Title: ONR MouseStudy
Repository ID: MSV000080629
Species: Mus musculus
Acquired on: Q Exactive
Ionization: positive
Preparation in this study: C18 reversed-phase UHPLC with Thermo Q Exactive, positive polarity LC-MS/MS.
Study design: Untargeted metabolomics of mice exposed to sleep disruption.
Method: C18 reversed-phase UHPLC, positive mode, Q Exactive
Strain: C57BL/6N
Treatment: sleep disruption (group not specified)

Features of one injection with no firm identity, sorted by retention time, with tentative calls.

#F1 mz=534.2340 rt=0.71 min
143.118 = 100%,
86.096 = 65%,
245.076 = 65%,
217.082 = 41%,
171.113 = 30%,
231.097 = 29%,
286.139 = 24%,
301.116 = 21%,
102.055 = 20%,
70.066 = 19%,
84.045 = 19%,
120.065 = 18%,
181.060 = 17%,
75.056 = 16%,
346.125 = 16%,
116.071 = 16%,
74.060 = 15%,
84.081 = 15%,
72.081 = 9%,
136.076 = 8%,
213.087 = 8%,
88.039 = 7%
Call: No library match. No formula scored well. By mass alone: 120.065 C4H10NO3+, 116.071 C5H10NO2+, 102.055 C4H8NO2+, 88.039 C3H6NO2+, 86.096 C5H12N+, 84.081 C5H10N+, 84.045 C4H6NO+, 75.056 C2H7N2O+, 74.060 C3H8NO+, 72.081 C4H10N+, 70.066 C4H8N+. Commonly read as 86.096 (leucine or isoleucine immonium), 84.081 (lysine or pipecolate immonium), 84.045 (glutamate or glutamine fragment), though other structures fit.

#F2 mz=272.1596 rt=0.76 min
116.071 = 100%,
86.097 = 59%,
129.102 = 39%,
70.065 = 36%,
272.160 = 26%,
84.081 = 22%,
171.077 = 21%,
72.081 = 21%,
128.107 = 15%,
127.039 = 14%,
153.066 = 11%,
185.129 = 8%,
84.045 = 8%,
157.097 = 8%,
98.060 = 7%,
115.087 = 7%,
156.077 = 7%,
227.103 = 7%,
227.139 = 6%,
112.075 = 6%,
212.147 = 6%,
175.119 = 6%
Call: C12H22N3O4+; most likely C12H21N3O4 as [M+H]+. No structure assigned. (p = 0.73).
Fragment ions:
- m/z 70.065 C4H8N+
- m/z 72.081 C4H10N+
- m/z 84.045 C4H6NO+
- m/z 84.081 C5H10N+
- m/z 86.097 C5H12N+
- m/z 98.060 C5H8NO+
- m/z 112.075 C6H10NO+
- m/z 115.087 C5H11N2O+
- m/z 116.071 C5H10NO2+
- m/z 127.039 C6H7O3+
- m/z 128.107 C7H14NO+
- m/z 129.102 C6H13N2O+
- m/z 153.066 C7H9N2O2+
- m/z 156.077 C6H10N3O2+
- m/z 157.097 C7H13N2O2+
- m/z 171.077 C7H11N2O3+
- m/z 185.129 C9H17N2O2+ (C3H5NO2 lost)
- m/z 227.103 C10H15N2O4+ (C2H7N lost)
- m/z 227.139 C11H19N2O3+ (CH3NO lost)
- m/z 272.160 precursor
Ranked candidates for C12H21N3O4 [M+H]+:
- Gly-Val-Pro, CC(C)C(NC(=O)CN)C(=O)N1CCCC1C(=O)O: 8%
- CCC(C)C(NC(N)=O)C(=O)N1CCCC1C(=O)O (in silico): 3%
- not listed: 89%

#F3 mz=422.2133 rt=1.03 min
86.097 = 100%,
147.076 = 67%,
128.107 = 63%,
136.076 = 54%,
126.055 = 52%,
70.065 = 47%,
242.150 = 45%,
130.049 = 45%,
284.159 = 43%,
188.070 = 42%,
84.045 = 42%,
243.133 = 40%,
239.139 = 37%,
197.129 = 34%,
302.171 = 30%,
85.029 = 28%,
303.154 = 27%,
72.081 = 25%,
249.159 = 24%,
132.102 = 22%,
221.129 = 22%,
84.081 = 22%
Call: C17H32N3O9+; most likely C17H31N3O9 as [M+H]+. No structure assigned. (p = 0.73).
Fragment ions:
- m/z 70.065 C4H8N+
- m/z 72.081 C4H10N+
- m/z 84.045 C4H6NO+
- m/z 84.081 C5H10N+
- m/z 85.029 C4H5O2+
- m/z 86.097 C5H12N+
- m/z 126.055 C6H8NO2+
- m/z 128.107 C7H14NO+
- m/z 130.049 C5H8NO3+
- m/z 132.102 C6H14NO2+
- m/z 136.076 C8H10NO+
- m/z 147.076 C5H11N2O3+
- m/z 188.070 C11H10NO2+
- m/z 197.129 C10H17N2O2+
- m/z 221.129 C12H17N2O2+
- m/z 239.139 C12H19N2O3+
- m/z 242.150 C11H20N3O3+
- m/z 243.133 C11H19N2O4+
- m/z 249.159 C14H21N2O2+
- m/z 302.171 C13H24N3O5+
- m/z 303.154 C13H23N2O6+

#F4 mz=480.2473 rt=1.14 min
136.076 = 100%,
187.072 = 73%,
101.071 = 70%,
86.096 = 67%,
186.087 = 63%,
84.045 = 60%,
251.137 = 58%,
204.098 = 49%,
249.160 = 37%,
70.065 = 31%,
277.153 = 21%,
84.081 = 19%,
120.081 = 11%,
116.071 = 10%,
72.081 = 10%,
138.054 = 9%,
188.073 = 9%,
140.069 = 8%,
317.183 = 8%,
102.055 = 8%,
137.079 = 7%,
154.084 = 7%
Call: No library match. No formula scored well. By mass alone: 120.081 C8H10N+, 116.071 C5H10NO2+, 102.055 C4H8NO2+, 101.071 C4H9N2O+, 86.096 C5H12N+, 84.081 C5H10N+, 84.045 C4H6NO+, 72.081 C4H10N+, 70.065 C4H8N+. Commonly read as 86.096 (leucine or isoleucine immonium), 84.081 (lysine or pipecolate immonium), 84.045 (glutamate or glutamine fragment), though other structures fit.

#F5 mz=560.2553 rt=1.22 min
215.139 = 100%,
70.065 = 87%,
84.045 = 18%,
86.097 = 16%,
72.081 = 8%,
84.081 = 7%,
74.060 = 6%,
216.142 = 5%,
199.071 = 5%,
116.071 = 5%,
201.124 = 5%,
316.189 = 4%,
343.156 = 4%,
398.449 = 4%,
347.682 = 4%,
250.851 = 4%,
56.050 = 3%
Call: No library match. No formula scored well. By mass alone: 86.097 C5H12N+, 84.081 C5H10N+, 84.045 C4H6NO+, 74.060 C3H8NO+, 72.081 C4H10N+, 70.065 C4H8N+. Commonly read as 86.097 (leucine or isoleucine immonium), 84.045 (glutamate or glutamine fragment), 70.065 (proline immonium), though other structures fit.

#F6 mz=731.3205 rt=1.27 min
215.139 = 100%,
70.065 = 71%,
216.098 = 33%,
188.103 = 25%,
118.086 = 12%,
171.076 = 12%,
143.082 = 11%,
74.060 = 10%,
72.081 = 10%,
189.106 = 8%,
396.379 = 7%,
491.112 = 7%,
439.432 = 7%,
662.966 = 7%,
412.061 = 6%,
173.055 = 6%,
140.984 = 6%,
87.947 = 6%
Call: C29H47N8O14+; most likely C29H46N8O14 as [M+H]+. No structure assigned. (p = 0.75).
Fragment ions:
- m/z 70.065 C4H8N+
- m/z 72.081 C4H10N+
- m/z 74.060 C3H8NO+
- m/z 118.086 C5H12NO2+
- m/z 143.082 C6H11N2O2+
- m/z 171.076 C7H11N2O3+
- m/z 188.103 C7H14N3O3+
- m/z 215.139 C10H19N2O3+

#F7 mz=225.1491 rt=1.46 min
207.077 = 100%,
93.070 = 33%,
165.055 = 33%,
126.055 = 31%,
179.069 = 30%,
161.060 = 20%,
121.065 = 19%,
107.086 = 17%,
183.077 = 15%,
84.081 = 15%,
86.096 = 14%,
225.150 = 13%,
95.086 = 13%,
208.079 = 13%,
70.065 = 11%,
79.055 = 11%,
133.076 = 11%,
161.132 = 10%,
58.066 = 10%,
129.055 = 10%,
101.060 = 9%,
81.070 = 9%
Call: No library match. No formula scored well. By mass alone: 161.132 C12H17+, 107.086 C8H11+, 95.086 C7H11+, 93.070 C7H9+, 86.096 C5H12N+, 81.070 C6H9+, 79.055 C6H7+, 58.066 C3H8N+.

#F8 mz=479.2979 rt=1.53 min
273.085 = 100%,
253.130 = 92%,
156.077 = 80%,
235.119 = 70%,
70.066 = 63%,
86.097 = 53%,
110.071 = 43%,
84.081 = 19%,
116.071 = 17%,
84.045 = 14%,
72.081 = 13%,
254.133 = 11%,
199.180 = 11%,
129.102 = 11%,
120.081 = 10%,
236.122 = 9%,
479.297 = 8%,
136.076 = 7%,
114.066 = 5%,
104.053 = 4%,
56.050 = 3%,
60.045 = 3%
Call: C23H39N6O5+; most likely C23H38N6O5 as [M+H]+. No structure assigned. (p = 0.95).
Fragment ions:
- m/z 70.066 C4H8N+
- m/z 72.081 C4H10N+
- m/z 84.045 C4H6NO+
- m/z 84.081 C5H10N+
- m/z 86.097 C5H12N+
- m/z 110.071 C5H8N3+
- m/z 114.066 C4H8N3O+
- m/z 116.071 C5H10NO2+
- m/z 120.081 C8H10N+
- m/z 129.102 C6H13N2O+
- m/z 136.076 C8H10NO+
- m/z 156.077 C6H10N3O2+
- m/z 199.180 C11H23N2O+
- m/z 235.119 C11H15N4O2+
- m/z 253.130 C11H17N4O3+
- m/z 479.297 precursor
Ranked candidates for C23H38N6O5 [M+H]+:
- CC(C)CC(N)C(=O)NC(CC(C)C)C(=O)N1CCCC1C(=O)NC(Cc1cnc[nH]1)C(=O)O (in silico): 5%
- CCC(C)C(NC(=O)C(N)CC(C)C)C(=O)N1CCCC1C(=O)NC(Cc1cnc[nH]1)C(=O)O (in silico): 5%
- not listed: 90%
